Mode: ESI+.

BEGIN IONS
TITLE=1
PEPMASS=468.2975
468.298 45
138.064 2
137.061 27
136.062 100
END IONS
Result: Tentative composition C26H38N5O3+. Estimated probability 0.76. It comes off at 382 s.
Assigned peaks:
  136.062 = C5H6N5+
  137.061 = C8H9O2+
  468.298 = precursor

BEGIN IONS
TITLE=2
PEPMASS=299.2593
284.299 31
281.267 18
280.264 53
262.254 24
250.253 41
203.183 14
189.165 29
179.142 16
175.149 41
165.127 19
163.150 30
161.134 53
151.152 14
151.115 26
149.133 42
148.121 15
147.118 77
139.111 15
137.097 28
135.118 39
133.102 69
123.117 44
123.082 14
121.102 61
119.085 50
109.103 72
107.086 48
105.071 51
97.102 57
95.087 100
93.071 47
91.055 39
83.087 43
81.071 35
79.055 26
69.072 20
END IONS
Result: A weak lead: FA 18:1;O, C18H34O3, [M+H]+. Estimated probability 0.50. It comes off at 386 s.
Assigned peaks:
  79.055 = C6H7+
  81.071 = C6H9+
  91.055 = C7H7+
  93.071 = C7H9+
  95.087 = C7H11+
  97.102 = C7H13+
  105.071 = C8H9+ (C10H26O3 lost)
  107.086 = C8H11+ (C10H24O3 lost)
  119.085 = C9H11+ (C9H24O3 lost)
  121.102 = C9H13+ (C9H22O3 lost)
  123.082 = C8H11O+ (C10H24O2 lost)
  123.117 = C9H15+ (C9H20O3 lost)
  133.102 = C10H13+ (C8H22O3 lost)
  135.118 = C10H15+ (C8H20O3 lost)
  137.097 = C9H13O+ (C9H22O2 lost)
  147.118 = C11H15+ (C7H20O3 lost)
  149.133 = C11H17+ (C7H18O3 lost)
  161.134 = C12H17+ (C6H18O3 lost)

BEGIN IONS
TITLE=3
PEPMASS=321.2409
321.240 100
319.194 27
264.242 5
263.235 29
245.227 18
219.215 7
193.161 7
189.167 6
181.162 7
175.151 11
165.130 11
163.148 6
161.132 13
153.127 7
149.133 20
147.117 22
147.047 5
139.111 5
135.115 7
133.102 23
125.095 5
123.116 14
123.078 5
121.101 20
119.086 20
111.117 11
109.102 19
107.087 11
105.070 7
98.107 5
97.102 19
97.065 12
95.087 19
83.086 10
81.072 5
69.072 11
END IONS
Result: Tentative composition C18H34NaO3+. Estimated probability 0.66. It comes off at 433 s.
Assigned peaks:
  83.086 = C6H11+
  97.065 = C6H9O+
  97.102 = C7H13+
  105.070 = C8H9+
  107.087 = C8H11+
  109.102 = C8H13+
  111.117 = C8H15+
  119.086 = C9H11+
  121.101 = C9H13+
  123.078 = C6H12NaO+ (C12H22O2 lost)
  133.102 = C10H13+ (C8H21NaO3 lost)
  139.111 = C7H16NaO+ (C11H18O2 lost)
  147.117 = C11H15+ (C7H19NaO3 lost)
  149.133 = C11H17+ (C7H17NaO3 lost)
  153.127 = C10H17O+ (C8H17NaO2 lost)
  161.132 = C12H17+ (C6H17NaO3 lost)
  163.148 = C12H19+ (C6H15NaO3 lost)
  245.227 = C18H29+ (H5NaO3 lost)
  263.235 = C16H32NaO+ (C2H2O2 lost)
  321.240 = precursor
Structure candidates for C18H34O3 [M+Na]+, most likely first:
  rosaprostol, CCCCCCC1CCC(O)C1CCCCCCC(=O)O 0.47
  none of these 0.53

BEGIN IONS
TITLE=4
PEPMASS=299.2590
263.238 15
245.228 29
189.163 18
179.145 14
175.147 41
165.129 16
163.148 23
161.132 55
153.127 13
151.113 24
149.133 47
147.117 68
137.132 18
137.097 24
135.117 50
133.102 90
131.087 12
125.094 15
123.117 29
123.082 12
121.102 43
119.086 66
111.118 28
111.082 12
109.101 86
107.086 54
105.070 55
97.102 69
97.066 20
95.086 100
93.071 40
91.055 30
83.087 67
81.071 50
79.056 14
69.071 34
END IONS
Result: A weak lead: FA 16:1;O ethyl ester, C18H34O3, [M+H]+. Estimated probability 0.56. It comes off at 434 s.
Assigned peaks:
  69.071 = C5H9+
  79.056 = C6H7+
  91.055 = C7H7+
  95.086 = C7H11+
  97.066 = C6H9O+
  97.102 = C7H13+
  105.070 = C8H9+ (C10H26O3 lost)
  107.086 = C8H11+ (C10H24O3 lost)
  109.101 = C8H13+ (C10H22O3 lost)
  111.082 = C7H11O+ (C11H24O2 lost)
  111.118 = C8H15+ (C10H20O3 lost)
  119.086 = C9H11+ (C9H24O3 lost)
  121.102 = C9H13+ (C9H22O3 lost)
  123.117 = C9H15+ (C9H20O3 lost)
  133.102 = C10H13+ (C8H22O3 lost)
  135.117 = C10H15+ (C8H20O3 lost)
  137.097 = C9H13O+ (C9H22O2 lost)
  137.132 = C10H17+ (C8H18O3 lost)
  147.117 = C11H15+ (C7H20O3 lost)
  149.133 = C11H17+ (C7H18O3 lost)
  151.113 = C10H15O+ (C8H20O2 lost)
  153.127 = C10H17O+ (C8H18O2 lost)
  161.132 = C12H17+ (C6H18O3 lost)
  163.148 = C12H19+ (C6H16O3 lost)
  245.228 = C18H29+ (3 H2O lost)
  263.238 = C18H31O+ (2 H2O lost)

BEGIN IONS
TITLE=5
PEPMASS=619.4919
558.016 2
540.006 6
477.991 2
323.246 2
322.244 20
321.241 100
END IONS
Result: Tentative composition C36H68NaO6+. Estimated probability 0.82. It comes off at 436 s.
Assigned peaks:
  321.241 = C18H34NaO3+

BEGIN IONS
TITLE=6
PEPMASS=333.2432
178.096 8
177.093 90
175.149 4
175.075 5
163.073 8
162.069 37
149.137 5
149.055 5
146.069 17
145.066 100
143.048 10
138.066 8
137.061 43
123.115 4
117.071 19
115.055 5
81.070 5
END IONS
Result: Tentative composition C21H33O3+. Another ion of the same compound would help confirm this. Estimated probability 0.69. It comes off at 441 s.
Assigned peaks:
  81.070 = C6H9+
  115.055 = C9H7+
  117.071 = C9H9+
  137.061 = C8H9O2+ (C13H24O lost)
  145.066 = C10H9O+ (C11H24O2 lost)
  175.075 = C11H11O2+ (C10H22O lost)
  175.149 = C13H19+ (C8H14O3 lost)

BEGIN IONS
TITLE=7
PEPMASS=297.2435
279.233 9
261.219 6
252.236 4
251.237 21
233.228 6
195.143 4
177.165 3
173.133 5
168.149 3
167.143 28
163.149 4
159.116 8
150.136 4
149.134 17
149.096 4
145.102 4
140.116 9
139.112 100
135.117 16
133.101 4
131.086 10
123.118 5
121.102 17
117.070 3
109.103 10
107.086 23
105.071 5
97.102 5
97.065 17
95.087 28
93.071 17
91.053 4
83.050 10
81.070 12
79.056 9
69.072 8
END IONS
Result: Composition C18H33O3+; not identified further. This scan alone may not settle the call. Estimated probability 0.95. It comes off at 453 s.
Assigned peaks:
  81.070 = C6H9+
  83.050 = C5H7O+
  93.071 = C7H9+
  95.087 = C7H11+
  97.065 = C6H9O+
  97.102 = C7H13+
  105.071 = C8H9+ (C10H24O3 lost)
  107.086 = C8H11+ (C10H22O3 lost)
  121.102 = C9H13+ (C9H20O3 lost)
  123.118 = C9H15+ (C9H18O3 lost)
  131.086 = C10H11+ (C8H22O3 lost)
  135.117 = C10H15+ (C8H18O3 lost)
  139.112 = C9H15O+ (C9H18O2 lost)
  145.102 = C11H13+ (C7H20O3 lost)
  149.134 = C11H17+ (C7H16O3 lost)
  163.149 = C12H19+ (C6H14O3 lost)
  167.143 = C11H19O+ (C7H14O2 lost)
  279.233 = C18H31O2+ (H2O lost)

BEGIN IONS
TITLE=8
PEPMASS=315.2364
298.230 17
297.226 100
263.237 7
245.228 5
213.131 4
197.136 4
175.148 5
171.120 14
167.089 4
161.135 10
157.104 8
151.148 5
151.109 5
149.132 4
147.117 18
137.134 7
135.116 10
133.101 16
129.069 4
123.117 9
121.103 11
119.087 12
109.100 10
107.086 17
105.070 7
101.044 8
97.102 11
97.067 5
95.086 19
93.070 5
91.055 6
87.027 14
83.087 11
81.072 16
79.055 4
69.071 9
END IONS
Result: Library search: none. Tentative formulas, best first: C18H35O2S+ 0.60. The first would be C18H34O2S as [M+H]+. Assuming C18H35O2S+: peaks explained: 297.226 C18H33OS+, 263.237 C18H31O+, 245.228 C18H29+, 213.131 C12H21OS+, 151.148 C11H19+, 147.117 C11H15+, 133.101 C10H13+, 123.117 C9H15+, 107.086 C8H11+, 105.070 C8H9+, 97.102 C7H13+, 95.086 C7H11+, 93.070 C7H9+, 91.055 C7H7+, 87.027 C4H7S+. Losses from the precursor: H2O to 297.226. It comes off at 455 s.

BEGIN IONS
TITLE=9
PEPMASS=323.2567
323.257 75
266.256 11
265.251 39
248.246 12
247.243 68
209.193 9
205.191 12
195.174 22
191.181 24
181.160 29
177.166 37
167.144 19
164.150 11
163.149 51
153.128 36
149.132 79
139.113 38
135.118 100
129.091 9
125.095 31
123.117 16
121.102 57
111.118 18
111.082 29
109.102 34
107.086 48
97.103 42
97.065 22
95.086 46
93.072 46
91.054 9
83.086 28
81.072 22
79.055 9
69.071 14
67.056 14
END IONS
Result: Tentative composition C18H36NaO3+. Estimated probability 0.75. It comes off at 461 s.
Assigned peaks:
  69.071 = C5H9+
  79.055 = C6H7+
  83.086 = C6H11+
  91.054 = C7H7+
  95.086 = C7H11+
  97.065 = C6H9O+
  107.086 = C8H11+
  109.102 = C8H13+
  111.118 = C8H15+
  121.102 = C9H13+
  123.117 = C9H15+
  125.095 = C6H14NaO+ (C12H22O2 lost)
  129.091 = C7H13O2+ (C11H23NaO lost)
  135.118 = C10H15+ (C8H21NaO3 lost)
  139.113 = C9H15O+ (C9H21NaO2 lost)
  149.132 = C11H17+ (C7H19NaO3 lost)
  153.128 = C10H17O+ (C8H19NaO2 lost)
  163.149 = C12H19+ (C6H17NaO3 lost)
  167.144 = C11H19O+ (C7H17NaO2 lost)
  181.160 = C12H21O+ (C6H15NaO2 lost)
  247.243 = C18H31+ (H5NaO3 lost)
  265.251 = C16H34NaO+ (C2H2O2 lost)
  323.257 = precursor
Structure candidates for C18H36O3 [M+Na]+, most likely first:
  18-hydroxyoctadecanoic acid, O=C(O)CCCCCCCCCCCCCCCCCO 0.24
  10(S)-Hydroxyoctadecanoic acid, CCCCCCCCC(O)CCCCCCCCC(=O)O 0.11
  9-hydroxy-octadecanoate, CCCCCCCCCC(O)CCCCCCCC(=O)O 0.04
  11-Hydroxystearic acid, CCCCCCCC(O)CCCCCCCCCC(=O)O 0.04
  none of these 0.57

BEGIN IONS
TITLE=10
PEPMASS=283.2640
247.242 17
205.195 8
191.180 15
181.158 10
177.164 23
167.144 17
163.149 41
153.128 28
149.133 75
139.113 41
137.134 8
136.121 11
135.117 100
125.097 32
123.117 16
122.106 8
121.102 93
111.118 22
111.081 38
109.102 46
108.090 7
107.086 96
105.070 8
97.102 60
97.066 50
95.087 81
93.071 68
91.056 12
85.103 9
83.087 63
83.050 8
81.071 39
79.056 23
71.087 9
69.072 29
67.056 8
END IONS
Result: Ion C18H35O2+, likely [M+H]+ of C18H34O2; structure open. Class: Fatty Acyls. Estimated probability 0.87. It comes off at 462 s.
Assigned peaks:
  83.050 = C5H7O+
  83.087 = C6H11+
  93.071 = C7H9+ (C11H26O2 lost)
  95.087 = C7H11+ (C11H24O2 lost)
  97.066 = C6H9O+ (C12H26O lost)
  97.102 = C7H13+ (C11H22O2 lost)
  105.070 = C8H9+ (C10H26O2 lost)
  107.086 = C8H11+ (C10H24O2 lost)
  109.102 = C8H13+ (C10H22O2 lost)
  111.081 = C7H11O+ (C11H24O lost)
  111.118 = C8H15+ (C10H20O2 lost)
  121.102 = C9H13+ (C9H22O2 lost)
  123.117 = C9H15+ (C9H20O2 lost)
  125.097 = C8H13O+ (C10H22O lost)
  135.117 = C10H15+ (C8H20O2 lost)
  137.134 = C10H17+ (C8H18O2 lost)
  139.113 = C9H15O+ (C9H20O lost)
  149.133 = C11H17+ (C7H18O2 lost)
  153.128 = C10H17O+ (C8H18O lost)
  167.144 = C11H19O+ (C7H16O lost)
  205.195 = C15H25+ (C3H10O2 lost)
  247.242 = C18H31+ (2 H2O lost)

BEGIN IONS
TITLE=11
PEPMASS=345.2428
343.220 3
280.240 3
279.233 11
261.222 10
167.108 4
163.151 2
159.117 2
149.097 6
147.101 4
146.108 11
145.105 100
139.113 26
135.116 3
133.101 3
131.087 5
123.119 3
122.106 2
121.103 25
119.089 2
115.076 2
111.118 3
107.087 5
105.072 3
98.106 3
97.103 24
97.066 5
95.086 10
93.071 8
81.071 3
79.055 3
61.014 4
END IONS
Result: Ion C22H33O3+, likely [M+H]+ of C22H32O3; structure open. It comes off at 471 s.

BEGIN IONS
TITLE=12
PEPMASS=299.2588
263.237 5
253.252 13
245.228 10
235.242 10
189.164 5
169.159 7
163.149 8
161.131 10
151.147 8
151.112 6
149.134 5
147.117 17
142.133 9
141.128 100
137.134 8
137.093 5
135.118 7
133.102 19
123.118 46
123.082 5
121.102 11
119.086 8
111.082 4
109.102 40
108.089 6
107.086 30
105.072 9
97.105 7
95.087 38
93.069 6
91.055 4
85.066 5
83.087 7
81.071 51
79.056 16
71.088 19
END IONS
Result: Tentatively 10-Oxooctadecanoic acid, CCCCCCCCC(=O)CCCCCCCCC(=O)O (C18H34O3, [M+H]+). Class: Fatty Acyls. Estimated probability 0.65. It comes off at 472 s.
Assigned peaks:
  81.071 = C6H9+
  85.066 = C5H9O+
  91.055 = C7H7+
  93.069 = C7H9+
  107.086 = C8H11+ (C10H24O3 lost)
  109.102 = C8H13+ (C10H22O3 lost)
  111.082 = C7H11O+ (C11H24O2 lost)
  119.086 = C9H11+ (C9H24O3 lost)
  121.102 = C9H13+ (C9H22O3 lost)
  123.118 = C9H15+ (C9H20O3 lost)
  133.102 = C10H13+ (C8H22O3 lost)
  135.118 = C10H15+ (C8H20O3 lost)
  137.134 = C10H17+ (C8H18O3 lost)
  141.128 = C9H17O+ (C9H18O2 lost)
  147.117 = C11H15+ (C7H20O3 lost)
  151.112 = C10H15O+ (C8H20O2 lost)
  163.149 = C12H19+ (C6H16O3 lost)
  169.159 = C11H21O+ (C7H14O2 lost)
  235.242 = C17H31+ (CH2O2 + H2O lost)
  245.228 = C18H29+ (3 H2O lost)
  263.237 = C18H31O+ (2 H2O lost)
Structure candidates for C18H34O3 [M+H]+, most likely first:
  10-Oxooctadecanoic acid, CCCCCCCCC(=O)CCCCCCCCC(=O)O 0.65
  none of these 0.35

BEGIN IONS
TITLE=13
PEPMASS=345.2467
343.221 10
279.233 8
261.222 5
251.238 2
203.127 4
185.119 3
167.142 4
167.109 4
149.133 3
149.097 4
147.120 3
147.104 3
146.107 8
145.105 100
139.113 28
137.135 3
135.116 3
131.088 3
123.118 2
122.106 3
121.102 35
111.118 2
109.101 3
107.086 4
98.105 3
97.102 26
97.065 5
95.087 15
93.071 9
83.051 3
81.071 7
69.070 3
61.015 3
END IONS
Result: Tentative composition C19H37O3S+. Estimated probability 0.52. It comes off at 473 s.
Assigned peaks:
  97.065 = C6H9O+
  97.102 = C7H13+
  107.086 = C8H11+
  121.102 = C9H13+
  139.113 = C9H15O+
  145.105 = C8H17S+
  149.097 = C10H13O+ (C9H24O2S lost)
  261.222 = C18H29O+ (CH8O2S lost)
  279.233 = C18H31O2+ (CH6OS lost)

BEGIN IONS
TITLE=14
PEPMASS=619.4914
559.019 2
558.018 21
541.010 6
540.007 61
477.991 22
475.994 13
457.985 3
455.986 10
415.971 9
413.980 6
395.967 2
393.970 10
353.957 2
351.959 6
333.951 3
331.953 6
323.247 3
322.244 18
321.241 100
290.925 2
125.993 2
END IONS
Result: Composition C36H68NaO6+; not identified further. Some main peaks are unassigned, so the spectrum may be mixed. It comes off at 474 s.

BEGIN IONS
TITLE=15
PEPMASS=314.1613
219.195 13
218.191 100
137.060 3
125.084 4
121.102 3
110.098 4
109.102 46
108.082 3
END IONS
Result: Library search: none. Tentative formulas, best first: C16H28NOS2+ 0.23. Fragments with one fitting formula: 109.102 C8H13+. It comes off at 478 s.

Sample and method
Source given for the study: food metagenome
Instrument: maXis
Method: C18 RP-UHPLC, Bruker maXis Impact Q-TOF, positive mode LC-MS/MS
Material: food and beverage
Extract: ethanol
Project: Global Foodomics dataset 3500
Tags: food
Accession: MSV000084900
